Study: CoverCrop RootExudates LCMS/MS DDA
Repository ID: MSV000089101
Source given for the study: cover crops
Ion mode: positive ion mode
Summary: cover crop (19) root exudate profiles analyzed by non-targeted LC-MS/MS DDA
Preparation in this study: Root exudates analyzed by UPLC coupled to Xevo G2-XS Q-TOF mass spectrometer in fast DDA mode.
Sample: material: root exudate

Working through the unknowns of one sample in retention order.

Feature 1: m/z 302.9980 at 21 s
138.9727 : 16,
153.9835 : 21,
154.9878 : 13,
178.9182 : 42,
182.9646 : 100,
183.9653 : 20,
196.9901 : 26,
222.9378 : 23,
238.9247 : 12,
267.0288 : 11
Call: Likely inorganic or metal-containing ion.

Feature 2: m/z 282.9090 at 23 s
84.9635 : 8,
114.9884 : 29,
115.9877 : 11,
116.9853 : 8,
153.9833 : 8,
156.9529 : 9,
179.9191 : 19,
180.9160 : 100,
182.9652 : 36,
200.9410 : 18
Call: Likely inorganic or metal-containing ion.

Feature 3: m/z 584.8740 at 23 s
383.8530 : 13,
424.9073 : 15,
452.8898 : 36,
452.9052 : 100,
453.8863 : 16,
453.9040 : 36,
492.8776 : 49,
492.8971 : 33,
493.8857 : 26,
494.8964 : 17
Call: Likely inorganic or metal-containing ion.

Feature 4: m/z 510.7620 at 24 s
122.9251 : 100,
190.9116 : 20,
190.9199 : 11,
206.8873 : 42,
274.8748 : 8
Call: Likely inorganic or metal-containing ion.

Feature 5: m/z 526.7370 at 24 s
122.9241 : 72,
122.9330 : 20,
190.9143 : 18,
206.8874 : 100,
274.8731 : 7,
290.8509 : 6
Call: Likely inorganic or metal-containing ion.

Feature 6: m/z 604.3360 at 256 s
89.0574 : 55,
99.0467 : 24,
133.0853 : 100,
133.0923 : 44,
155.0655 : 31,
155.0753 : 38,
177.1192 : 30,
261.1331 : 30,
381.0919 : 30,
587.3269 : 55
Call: Ion formula probably C29H50NO12+.

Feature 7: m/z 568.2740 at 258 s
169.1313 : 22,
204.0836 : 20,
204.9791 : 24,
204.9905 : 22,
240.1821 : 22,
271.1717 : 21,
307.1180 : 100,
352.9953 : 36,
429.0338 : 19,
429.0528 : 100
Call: Ion formula probably C24H38N7O9+. The call may need more than this one scan.

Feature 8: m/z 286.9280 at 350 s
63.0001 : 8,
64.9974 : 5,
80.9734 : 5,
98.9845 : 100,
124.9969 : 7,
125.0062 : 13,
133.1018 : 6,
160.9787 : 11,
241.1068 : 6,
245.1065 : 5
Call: Likely inorganic or metal-containing ion. This scan alone may not settle the call.

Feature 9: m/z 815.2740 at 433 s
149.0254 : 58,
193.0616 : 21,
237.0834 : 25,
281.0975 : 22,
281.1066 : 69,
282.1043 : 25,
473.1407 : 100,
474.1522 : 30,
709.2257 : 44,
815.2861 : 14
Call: Ion formula probably C40H47O18+. This scan alone may not settle the call.

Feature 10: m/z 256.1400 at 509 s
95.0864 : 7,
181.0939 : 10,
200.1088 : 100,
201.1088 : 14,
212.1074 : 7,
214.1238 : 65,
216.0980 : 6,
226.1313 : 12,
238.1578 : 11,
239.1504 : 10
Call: Likely calcium adduct ion: CaC12H26NS+.

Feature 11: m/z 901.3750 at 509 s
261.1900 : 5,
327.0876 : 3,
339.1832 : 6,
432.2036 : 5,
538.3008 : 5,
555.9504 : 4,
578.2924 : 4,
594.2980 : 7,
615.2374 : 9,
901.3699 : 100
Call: C40H62NaO21+; most likely C40H62O21 as [M+Na]+. No structure assigned. This ion alone may not settle the call.
Peak formulas, by exact mass: 339.1832: C18H27O6+; 901.3699: C40H62NaO21+ (precursor)

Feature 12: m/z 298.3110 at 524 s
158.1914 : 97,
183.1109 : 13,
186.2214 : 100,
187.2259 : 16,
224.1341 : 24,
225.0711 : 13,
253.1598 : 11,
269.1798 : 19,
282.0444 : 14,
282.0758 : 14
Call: Ion formula probably C19H40NO+.
Peak formulas, by exact mass: 158.1914: C10H24N+; 186.2214: C12H28N+

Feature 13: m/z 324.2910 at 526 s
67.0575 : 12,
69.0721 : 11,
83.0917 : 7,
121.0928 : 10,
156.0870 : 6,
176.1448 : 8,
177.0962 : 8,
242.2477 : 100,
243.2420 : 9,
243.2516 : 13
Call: Ion formula probably C20H38NO2+.
Peak formulas, by exact mass: 176.1448: C12H18N+; 242.2477: C15H32NO+

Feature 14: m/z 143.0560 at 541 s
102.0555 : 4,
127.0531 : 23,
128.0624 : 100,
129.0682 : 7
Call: Ion formula probably C4H7N4O2+. Much of the strong signal is not assigned to this ion.

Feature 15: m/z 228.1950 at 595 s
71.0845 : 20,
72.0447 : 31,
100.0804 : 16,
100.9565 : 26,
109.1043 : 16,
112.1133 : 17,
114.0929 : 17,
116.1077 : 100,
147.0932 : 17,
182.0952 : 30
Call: Ion formula probably C13H26NO2+.

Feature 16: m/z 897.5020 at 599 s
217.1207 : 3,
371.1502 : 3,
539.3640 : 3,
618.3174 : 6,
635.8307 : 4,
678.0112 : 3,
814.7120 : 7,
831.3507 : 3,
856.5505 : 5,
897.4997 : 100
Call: Ion formula probably C48H74NaO14+. This ion alone may not settle the call.

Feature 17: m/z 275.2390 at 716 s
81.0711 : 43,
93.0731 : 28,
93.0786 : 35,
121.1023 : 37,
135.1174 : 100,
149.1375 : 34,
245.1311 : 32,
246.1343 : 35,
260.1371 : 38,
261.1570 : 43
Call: Ion formula probably C19H31O+.

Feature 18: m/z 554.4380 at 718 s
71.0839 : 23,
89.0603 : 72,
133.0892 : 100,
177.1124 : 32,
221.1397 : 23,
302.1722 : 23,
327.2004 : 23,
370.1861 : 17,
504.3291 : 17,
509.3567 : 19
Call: Ion formula probably C32H60NO6+. This scan alone may not settle the call.

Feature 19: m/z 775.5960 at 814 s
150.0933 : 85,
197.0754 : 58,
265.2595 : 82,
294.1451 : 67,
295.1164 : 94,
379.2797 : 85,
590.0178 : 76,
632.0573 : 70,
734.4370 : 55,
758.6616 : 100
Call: Ion formula probably C42H84N2O8P+.
